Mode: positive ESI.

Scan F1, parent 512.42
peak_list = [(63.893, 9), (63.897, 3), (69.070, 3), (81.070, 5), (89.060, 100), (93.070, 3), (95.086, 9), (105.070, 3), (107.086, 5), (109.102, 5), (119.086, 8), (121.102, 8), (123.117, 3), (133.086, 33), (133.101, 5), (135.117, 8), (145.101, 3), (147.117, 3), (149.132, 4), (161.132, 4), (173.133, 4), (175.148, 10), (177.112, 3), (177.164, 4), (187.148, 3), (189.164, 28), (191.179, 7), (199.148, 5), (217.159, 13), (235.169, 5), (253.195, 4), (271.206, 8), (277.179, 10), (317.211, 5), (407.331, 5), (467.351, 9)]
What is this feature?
By mass alone: 119.086 C9H11+, 109.102 C8H13+, 95.086 C7H11+, 89.060 C4H9O2+, 81.070 C6H9+. No confident formula. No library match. Elutes at 396 s.

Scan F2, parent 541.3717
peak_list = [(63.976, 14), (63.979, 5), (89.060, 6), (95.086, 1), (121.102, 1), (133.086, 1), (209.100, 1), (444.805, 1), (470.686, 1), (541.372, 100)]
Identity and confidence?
By mass alone: 95.086 C7H11+, 89.060 C4H9O2+. No confident formula. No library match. Elutes at 397 s.

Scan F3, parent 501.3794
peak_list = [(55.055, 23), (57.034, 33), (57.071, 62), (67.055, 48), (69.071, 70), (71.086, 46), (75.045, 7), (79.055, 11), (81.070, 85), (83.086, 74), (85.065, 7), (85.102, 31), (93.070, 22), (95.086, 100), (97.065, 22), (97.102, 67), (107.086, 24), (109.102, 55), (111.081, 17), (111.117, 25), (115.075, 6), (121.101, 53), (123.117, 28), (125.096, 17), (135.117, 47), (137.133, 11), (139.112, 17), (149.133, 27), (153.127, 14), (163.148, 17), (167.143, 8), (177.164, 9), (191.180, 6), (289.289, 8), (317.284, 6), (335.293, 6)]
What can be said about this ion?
By mass alone: 167.143 C11H19O+, 163.148 C12H19+, 153.127 C10H17O+, 139.112 C9H15O+, 137.133 C10H17+, 125.096 C8H13O+, 115.075 C6H11O2+, 111.117 C8H15+, 111.081 C7H11O+, 109.102 C8H13+, 107.086 C8H11+, 97.102 C7H13+, 97.065 C6H9O+, 95.086 C7H11+, 93.070 C7H9+, 85.102 C6H13+, 85.065 C5H9O+, 83.086 C6H11+, 81.070 C6H9+, 79.055 C6H7+, 75.045 C3H7O2+, 71.086 C5H11+, 69.071 C5H9+, 67.055 C5H7+, 55.055 C4H7+. No confident formula. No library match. Elutes at 397 s.

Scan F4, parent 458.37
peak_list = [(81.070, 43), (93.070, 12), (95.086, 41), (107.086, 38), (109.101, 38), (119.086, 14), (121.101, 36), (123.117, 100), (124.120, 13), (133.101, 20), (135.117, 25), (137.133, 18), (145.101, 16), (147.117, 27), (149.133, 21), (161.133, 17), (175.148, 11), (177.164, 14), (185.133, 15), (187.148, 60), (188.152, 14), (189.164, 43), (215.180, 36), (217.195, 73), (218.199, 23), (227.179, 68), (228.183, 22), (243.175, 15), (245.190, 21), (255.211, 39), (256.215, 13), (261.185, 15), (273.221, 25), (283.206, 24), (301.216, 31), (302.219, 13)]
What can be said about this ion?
C30H49O3+; most likely C30H48O3 as [M+H]+. No structure assigned. The selected precursor is its M+1 isotope peak. Elutes at 398 s.

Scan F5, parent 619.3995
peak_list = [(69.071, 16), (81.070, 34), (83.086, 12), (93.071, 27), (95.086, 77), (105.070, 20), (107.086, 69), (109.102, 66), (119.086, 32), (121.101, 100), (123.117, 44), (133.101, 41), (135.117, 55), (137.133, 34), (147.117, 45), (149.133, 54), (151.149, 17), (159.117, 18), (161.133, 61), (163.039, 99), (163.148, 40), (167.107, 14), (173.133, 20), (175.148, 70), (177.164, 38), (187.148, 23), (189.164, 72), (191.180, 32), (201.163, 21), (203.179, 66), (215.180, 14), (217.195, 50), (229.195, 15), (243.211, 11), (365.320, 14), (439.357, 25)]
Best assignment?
By mass alone: 173.133 C13H17+, 163.148 C12H19+, 151.149 C11H19+, 137.133 C10H17+, 119.086 C9H11+, 109.102 C8H13+, 107.086 C8H11+, 105.070 C8H9+, 95.086 C7H11+, 93.071 C7H9+, 83.086 C6H11+, 81.070 C6H9+. No confident formula. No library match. Elutes at 399 s.

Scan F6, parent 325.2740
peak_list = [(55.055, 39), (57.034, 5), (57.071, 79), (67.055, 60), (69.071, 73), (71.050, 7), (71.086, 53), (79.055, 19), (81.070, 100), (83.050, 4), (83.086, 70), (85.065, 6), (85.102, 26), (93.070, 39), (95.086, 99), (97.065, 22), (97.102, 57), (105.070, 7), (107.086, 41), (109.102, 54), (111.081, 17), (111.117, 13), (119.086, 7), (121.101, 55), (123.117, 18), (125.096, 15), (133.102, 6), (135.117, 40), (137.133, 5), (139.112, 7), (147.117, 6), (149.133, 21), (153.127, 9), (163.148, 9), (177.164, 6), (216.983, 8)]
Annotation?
By mass alone: 163.148 C12H19+, 139.112 C9H15O+, 137.133 C10H17+, 125.096 C8H13O+, 119.086 C9H11+, 111.117 C8H15+, 111.081 C7H11O+, 109.102 C8H13+, 107.086 C8H11+, 105.070 C8H9+, 97.102 C7H13+, 97.065 C6H9O+, 95.086 C7H11+, 93.070 C7H9+, 85.102 C6H13+, 85.065 C5H9O+, 83.086 C6H11+, 81.070 C6H9+, 79.055 C6H7+, 71.086 C5H11+, 71.050 C4H7O+, 69.071 C5H9+, 67.055 C5H7+, 57.034 C3H5O+. No confident formula. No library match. Elutes at 400 s.

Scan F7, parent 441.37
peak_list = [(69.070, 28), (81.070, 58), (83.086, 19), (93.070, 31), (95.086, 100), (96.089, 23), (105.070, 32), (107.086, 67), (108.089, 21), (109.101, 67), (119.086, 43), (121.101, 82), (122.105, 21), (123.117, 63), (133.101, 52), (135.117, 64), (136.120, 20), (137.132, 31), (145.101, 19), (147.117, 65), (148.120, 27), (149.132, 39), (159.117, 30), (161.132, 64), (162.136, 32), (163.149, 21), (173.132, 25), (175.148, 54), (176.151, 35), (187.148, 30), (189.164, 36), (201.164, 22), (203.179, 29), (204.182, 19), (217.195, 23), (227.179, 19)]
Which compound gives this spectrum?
By mass alone: 173.132 C13H17+, 163.149 C12H19+, 145.101 C11H13+, 137.132 C10H17+, 119.086 C9H11+, 109.101 C8H13+, 107.086 C8H11+, 105.070 C8H9+, 95.086 C7H11+, 93.070 C7H9+, 83.086 C6H11+, 81.070 C6H9+, 69.070 C5H9+. No confident formula. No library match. Elutes at 400 s.

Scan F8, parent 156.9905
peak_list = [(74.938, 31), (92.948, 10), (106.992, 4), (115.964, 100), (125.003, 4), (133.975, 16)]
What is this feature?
Reads as inorganic or metal-containing ion. Elutes at 402 s.

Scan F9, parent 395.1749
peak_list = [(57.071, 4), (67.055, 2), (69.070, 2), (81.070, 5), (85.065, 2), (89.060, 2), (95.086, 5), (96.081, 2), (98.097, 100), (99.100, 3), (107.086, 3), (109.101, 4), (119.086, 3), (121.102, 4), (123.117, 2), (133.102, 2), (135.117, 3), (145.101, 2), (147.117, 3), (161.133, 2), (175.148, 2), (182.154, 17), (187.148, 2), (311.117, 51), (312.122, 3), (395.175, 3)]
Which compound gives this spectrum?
By mass alone: 98.097 C6H12N+. No confident formula. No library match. Elutes at 403 s.

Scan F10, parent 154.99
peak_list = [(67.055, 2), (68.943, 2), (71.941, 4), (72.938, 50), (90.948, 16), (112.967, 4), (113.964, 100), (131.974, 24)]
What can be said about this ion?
Reads as inorganic or metal-containing ion. Elutes at 403 s.

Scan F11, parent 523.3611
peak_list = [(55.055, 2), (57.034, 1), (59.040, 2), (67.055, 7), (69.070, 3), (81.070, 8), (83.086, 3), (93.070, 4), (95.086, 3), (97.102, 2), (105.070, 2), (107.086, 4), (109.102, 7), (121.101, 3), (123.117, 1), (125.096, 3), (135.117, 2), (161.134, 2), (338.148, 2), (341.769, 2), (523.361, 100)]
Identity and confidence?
By mass alone: 125.096 C8H13O+, 109.102 C8H13+, 107.086 C8H11+, 105.070 C8H9+, 97.102 C7H13+, 95.086 C7H11+, 93.070 C7H9+, 83.086 C6H11+, 81.070 C6H9+, 69.070 C5H9+, 67.055 C5H7+, 57.034 C3H5O+, 55.055 C4H7+. No confident formula. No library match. Elutes at 404 s.

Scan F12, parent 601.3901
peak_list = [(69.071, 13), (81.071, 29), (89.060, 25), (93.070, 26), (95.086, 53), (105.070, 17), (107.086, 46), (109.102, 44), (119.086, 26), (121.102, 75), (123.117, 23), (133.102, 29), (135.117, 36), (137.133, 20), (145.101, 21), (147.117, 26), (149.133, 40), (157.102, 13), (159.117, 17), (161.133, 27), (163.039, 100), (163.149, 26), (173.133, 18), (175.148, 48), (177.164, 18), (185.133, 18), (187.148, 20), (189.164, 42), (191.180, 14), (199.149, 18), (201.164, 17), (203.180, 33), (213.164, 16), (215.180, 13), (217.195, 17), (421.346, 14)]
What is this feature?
By mass alone: 173.133 C13H17+, 163.149 C12H19+, 157.102 C12H13+, 145.101 C11H13+, 137.133 C10H17+, 119.086 C9H11+, 109.102 C8H13+, 107.086 C8H11+, 105.070 C8H9+, 95.086 C7H11+, 93.070 C7H9+, 89.060 C4H9O2+, 81.071 C6H9+, 69.071 C5H9+. No confident formula. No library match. Elutes at 406 s.

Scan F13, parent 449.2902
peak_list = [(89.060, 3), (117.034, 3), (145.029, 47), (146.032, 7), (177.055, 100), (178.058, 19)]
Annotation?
No confident formula. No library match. Elutes at 407 s.

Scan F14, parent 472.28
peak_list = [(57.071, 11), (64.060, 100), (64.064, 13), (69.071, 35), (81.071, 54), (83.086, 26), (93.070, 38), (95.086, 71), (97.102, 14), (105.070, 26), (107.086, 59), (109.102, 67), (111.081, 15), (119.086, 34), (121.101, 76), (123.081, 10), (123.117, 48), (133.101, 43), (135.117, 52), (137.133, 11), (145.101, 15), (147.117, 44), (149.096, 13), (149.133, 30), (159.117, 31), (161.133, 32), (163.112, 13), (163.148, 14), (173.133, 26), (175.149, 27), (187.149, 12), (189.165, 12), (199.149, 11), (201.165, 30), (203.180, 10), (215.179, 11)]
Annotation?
By mass alone: 173.133 C13H17+, 163.148 C12H19+, 163.112 C11H15O+, 149.096 C10H13O+, 145.101 C11H13+, 137.133 C10H17+, 123.081 C8H11O+, 119.086 C9H11+, 111.081 C7H11O+, 109.102 C8H13+, 107.086 C8H11+, 105.070 C8H9+, 97.102 C7H13+, 95.086 C7H11+, 93.070 C7H9+, 83.086 C6H11+, 81.071 C6H9+, 69.071 C5H9+. No confident formula. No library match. Elutes at 408 s.

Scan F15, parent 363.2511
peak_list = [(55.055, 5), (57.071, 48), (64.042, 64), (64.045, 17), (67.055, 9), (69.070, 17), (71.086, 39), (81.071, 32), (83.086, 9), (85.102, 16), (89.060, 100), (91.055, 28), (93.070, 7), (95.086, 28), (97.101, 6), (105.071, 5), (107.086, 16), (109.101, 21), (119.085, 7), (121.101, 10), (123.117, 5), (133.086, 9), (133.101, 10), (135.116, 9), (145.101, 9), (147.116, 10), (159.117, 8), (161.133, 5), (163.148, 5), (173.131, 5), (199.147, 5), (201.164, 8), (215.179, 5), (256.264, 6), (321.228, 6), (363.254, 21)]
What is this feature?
By mass alone: 145.101 C11H13+, 119.085 C9H11+, 109.101 C8H13+, 107.086 C8H11+, 105.071 C8H9+, 97.101 C7H13+, 95.086 C7H11+, 93.070 C7H9+, 91.055 C7H7+, 89.060 C4H9O2+, 85.102 C6H13+, 83.086 C6H11+, 81.071 C6H9+, 71.086 C5H11+, 69.070 C5H9+, 67.055 C5H7+, 57.071 C4H9+, 55.055 C4H7+. No confident formula. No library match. Elutes at 409 s.

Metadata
Species: Euphorbiaceae
MS platform: Q-Exactive Plus
Preparation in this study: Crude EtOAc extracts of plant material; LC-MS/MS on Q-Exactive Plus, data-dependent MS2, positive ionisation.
Material: plant crude extract
Setting: New Caledonia
Method: Q-Exactive Plus, ddMS2, positive mode
Extract: ethyl acetate
Dataset: New Caledonian Euphorbiaceae part2
Accession: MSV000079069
